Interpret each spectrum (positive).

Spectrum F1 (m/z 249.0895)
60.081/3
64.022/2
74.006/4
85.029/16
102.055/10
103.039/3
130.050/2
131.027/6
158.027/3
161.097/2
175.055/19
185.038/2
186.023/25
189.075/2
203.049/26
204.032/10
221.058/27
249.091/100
Tentative composition C9H17N2O4S+. Another ion of the same compound would help confirm this. It comes off at 111 s. CE 30.
Peak formulas, by exact mass: 60.081: C3H10N+; 64.022: CH6NS+; 74.006: C2H4NS+; 85.029: C4H5O2+; 102.055: C4H8NO2+; 103.039: C4H7O3+; 130.050: C5H8NO3+; 131.027: C4H7N2OS+; 158.027: C6H8NO2S+; 175.055: C6H11N2O2S+; 185.038: C7H9N2O2S+; 186.023: C7H8NO3S+; 203.049: C7H11N2O3S+; 204.032: C7H10NO4S+; 249.091: C9H17N2O4S+ precursor

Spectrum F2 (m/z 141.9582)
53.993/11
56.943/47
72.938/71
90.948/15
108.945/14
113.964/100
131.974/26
Likely inorganic or metal-containing ion. It comes off at 111 s. CE 30.

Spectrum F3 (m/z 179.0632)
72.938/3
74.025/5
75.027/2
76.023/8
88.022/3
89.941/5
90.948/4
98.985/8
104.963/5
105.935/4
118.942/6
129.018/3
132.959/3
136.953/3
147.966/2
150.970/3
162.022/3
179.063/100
Likely inorganic or metal-containing ion. This scan alone may not settle the call. It comes off at 111 s. CE 30.

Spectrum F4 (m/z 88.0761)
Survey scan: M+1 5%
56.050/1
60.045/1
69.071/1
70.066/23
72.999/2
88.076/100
Composition C4H10NO+; not identified further. It comes off at 112 s. CE 30.
Peak formulas, by exact mass: 56.050: C3H6N+; 70.066: C4H8N+; 88.076: C4H10NO+ precursor
Structure candidates, most likely first: 28% Diethanolamine, OCCNCCO as [M+H-H2O]+; 5% 1,2-dimethylaziridin-2-ol, CN1CC1(C)O as [M+H]+; 4% 2-(1-Aziridinyl)ethanol, OCCN1CC1 as [M+H]+; 63% other

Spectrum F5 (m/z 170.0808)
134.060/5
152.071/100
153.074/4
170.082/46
Likely pyridoxine, Cc1ncc(CO)c(CO)c1O (C8H11NO3, [M+H]+). Likely class: Pyridines and derivatives. It comes off at 112 s. CE 30.
Peak formulas, by exact mass: 134.060: C8H8NO+; 152.071: C8H10NO2+; 170.082: C8H12NO3+ precursor
Structure candidates for C8H11NO3 [M+H]+, most likely first: 79% pyridoxine, Cc1ncc(CO)c(CO)c1O; 21% other

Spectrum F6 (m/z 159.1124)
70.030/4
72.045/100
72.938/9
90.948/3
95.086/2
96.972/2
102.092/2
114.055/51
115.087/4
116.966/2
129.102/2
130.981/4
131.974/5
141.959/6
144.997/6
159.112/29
[M+H]+ of C7H14N2O2; a weak lead is N,N-dimethylmorpholine-4-carboxamide, CN(C)C(=O)N1CCOCC1 or something close to it. It comes off at 112 s. CE 30.
Peak formulas, by exact mass: 72.045: C3H6NO+; 114.055: C5H8NO2+; 115.087: C5H11N2O+; 159.112: C7H15N2O2+ precursor
Structure candidates for C7H14N2O2 [M+H]+, most likely first: 40% N,N-dimethylmorpholine-4-carboxamide, CN(C)C(=O)N1CCOCC1; 60% other

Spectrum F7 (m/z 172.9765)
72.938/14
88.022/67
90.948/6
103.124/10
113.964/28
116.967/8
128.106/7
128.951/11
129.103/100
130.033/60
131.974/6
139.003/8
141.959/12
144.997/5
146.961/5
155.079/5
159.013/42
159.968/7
No annotation. It comes off at 113 s. CE 30.

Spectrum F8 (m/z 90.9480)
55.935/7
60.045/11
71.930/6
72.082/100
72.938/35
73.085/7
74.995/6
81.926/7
Mass differences fit H2O to 72.938. It comes off at 114 s. CE 30.

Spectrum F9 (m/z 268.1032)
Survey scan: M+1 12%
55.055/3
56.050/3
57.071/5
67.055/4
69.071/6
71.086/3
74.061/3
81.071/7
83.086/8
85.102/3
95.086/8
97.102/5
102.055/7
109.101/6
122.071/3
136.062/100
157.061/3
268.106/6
Likely Adenosine, Nc1ncnc2c1ncn2C1OC(CO)C(O)C1O or a close isomer (C10H13N5O4, [M+H]+). Likely class: Purine nucleosides. It comes off at 114 s. CE 30.
Peak formulas, by exact mass: 57.071: C4H9+; 67.055: C5H7+; 69.071: C5H9+; 81.071: C6H9+; 83.086: C6H11+; 95.086: C7H11+; 97.102: C7H13+; 102.055: C4H8NO2+; 136.062: C5H6N5+; 268.106: C10H14N5O4+ precursor
Structure candidates for C10H13N5O4 [M+H]+, most likely first: 39% Adenosine, Nc1ncnc2c1ncn2C1OC(CO)C(O)C1O; 61% other

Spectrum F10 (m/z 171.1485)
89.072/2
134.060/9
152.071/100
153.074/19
Composition C9H19N2O+; not identified further. This scan alone may not settle the call. Much of the strong signal is not assigned to this ion. It comes off at 115 s. CE 30.

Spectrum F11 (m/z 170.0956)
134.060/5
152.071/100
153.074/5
Composition C12H12N+; not identified further. Much of the strong signal is not assigned to this ion. It comes off at 115 s. CE 30.

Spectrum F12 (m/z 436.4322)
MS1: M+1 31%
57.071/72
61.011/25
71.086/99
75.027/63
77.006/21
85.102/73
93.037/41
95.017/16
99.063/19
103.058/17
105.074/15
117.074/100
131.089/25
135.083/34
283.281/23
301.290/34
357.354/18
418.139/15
Fragments with one fitting formula: 85.102 C6H13+, 71.086 C5H11+. It comes off at 115 s. CE 30.

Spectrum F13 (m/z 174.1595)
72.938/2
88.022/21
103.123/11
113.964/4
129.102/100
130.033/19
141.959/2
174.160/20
Tentative composition C8H20N3O+. The call may need more than this one scan. It comes off at 115 s. CE 30.
Peak formulas, by exact mass: 103.123: C5H15N2+; 129.102: C6H13N2O+; 174.160: C8H20N3O+ precursor
Structure candidates for C8H19N3O [M+H]+, most likely first: 14% 1-[3-(dimethylamino)propyl]-3-ethylurea, CCNC(=O)NCCCN(C)C; 86% other

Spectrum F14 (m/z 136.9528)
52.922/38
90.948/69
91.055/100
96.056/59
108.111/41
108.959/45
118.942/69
Likely inorganic or metal-containing ion. It comes off at 115 s. CE 30.

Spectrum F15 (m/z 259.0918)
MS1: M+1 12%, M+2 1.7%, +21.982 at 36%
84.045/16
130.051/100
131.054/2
Composition C10H15N2O6+; not identified further. Likely class: Carboxylic acids and derivatives. It comes off at 116 s. CE 30.
Peak formulas, by exact mass: 84.045: C4H6NO+; 130.051: C5H8NO3+

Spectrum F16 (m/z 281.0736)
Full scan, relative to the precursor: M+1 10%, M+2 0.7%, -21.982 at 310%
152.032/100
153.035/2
Tentative composition C10H14N2NaO6+. It comes off at 117 s. CE 30.
Peak formulas, by exact mass: 152.032: C5H7NNaO3+

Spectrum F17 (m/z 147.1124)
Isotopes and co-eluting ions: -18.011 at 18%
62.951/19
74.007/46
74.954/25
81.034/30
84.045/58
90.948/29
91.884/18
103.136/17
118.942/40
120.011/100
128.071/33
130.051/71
Composition C6H15N2O2+; not identified further. Much of the strong signal is not assigned to this ion. It comes off at 117 s. CE 30.

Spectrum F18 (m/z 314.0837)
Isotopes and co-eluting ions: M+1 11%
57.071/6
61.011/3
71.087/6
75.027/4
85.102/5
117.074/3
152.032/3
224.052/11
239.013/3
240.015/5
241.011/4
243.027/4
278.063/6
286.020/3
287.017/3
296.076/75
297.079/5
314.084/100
Composition C11H17NNaO8+; not identified further. This scan alone may not settle the call. It comes off at 117 s. CE 30.

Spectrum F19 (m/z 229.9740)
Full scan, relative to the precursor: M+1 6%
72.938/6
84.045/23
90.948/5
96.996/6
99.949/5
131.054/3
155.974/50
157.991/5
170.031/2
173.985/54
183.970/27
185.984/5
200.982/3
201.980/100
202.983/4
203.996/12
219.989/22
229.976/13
Likely inorganic or metal-containing ion. It comes off at 117 s. CE 30.

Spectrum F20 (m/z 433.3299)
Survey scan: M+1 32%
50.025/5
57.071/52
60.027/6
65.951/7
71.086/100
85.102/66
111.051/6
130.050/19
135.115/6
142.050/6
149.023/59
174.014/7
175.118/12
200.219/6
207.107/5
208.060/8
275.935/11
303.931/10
Likely formula C27H44O4 ([M+H]+, ion C27H45O4+). Likely class: Benzene and substituted derivatives. This scan alone may not settle the call. It comes off at 118 s. CE 30.
Peak formulas, by exact mass: 57.071: C4H9+; 71.086: C5H11+; 85.102: C6H13+; 149.023: C8H5O3+
Structure candidates for C27H44O4 [M+H]+, most likely first: 12% CC(C)CCCCCCCOC(=O)c1ccccc1C(=O)OCCCCCCC(C)C; 8% 2-O-decyl 1-O-nonyl benzene-1,2-dicarboxylate, CCCCCCCCCCOC(=O)c1ccccc1C(=O)OCCCCCCCCC; 80% other

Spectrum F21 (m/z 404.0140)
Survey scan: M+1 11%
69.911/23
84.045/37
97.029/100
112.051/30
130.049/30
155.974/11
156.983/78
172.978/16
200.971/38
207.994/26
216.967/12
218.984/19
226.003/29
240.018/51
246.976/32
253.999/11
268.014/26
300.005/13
Fragments with one fitting formula: 97.029 C5H5O2+, 84.045 C4H6NO+. Commonly read as 84.045 (glutamate or glutamine fragment), though other structures fit. It comes off at 119 s. CE 30.

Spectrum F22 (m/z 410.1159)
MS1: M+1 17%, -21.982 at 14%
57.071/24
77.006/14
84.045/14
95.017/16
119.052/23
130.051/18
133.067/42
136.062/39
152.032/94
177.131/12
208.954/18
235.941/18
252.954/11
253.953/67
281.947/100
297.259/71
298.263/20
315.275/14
Fragments with one fitting formula: 136.062 C5H6N5+, 84.045 C4H6NO+. Commonly read as 136.062 (protonated adenine), though other structures fit. It comes off at 119 s. CE 30.

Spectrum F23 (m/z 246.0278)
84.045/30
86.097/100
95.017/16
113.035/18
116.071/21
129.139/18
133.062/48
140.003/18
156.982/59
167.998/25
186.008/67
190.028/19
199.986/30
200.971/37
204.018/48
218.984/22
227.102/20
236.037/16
Mass differences fit C2H2O to 204.018, C2H7N to 200.971, C2H4O2 to 186.008. Fragments with one fitting formula: 113.035 C4H5N2O2+. It comes off at 120 s. CE 30.

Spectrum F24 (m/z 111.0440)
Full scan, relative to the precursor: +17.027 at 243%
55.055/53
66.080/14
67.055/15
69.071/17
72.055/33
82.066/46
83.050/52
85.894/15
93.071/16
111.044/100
Likely formula C6H6O2 ([M+H]+, ion C6H7O2+). It comes off at 120 s. CE 30.

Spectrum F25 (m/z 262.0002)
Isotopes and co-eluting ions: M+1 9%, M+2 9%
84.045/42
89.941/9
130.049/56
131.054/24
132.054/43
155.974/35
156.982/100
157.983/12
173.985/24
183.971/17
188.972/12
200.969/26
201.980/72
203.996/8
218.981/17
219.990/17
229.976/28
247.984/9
Likely inorganic or metal-containing ion. It comes off at 121 s. CE 30.

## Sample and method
Organism: Homo sapiens
Acquired on: Agilent 6545 QTOF
Material: breast cancer cells
Strain: MDA-MB-231
Extract: 80% methanol
Genotype: KDM2B knockdown (shKDM2B)
Sample: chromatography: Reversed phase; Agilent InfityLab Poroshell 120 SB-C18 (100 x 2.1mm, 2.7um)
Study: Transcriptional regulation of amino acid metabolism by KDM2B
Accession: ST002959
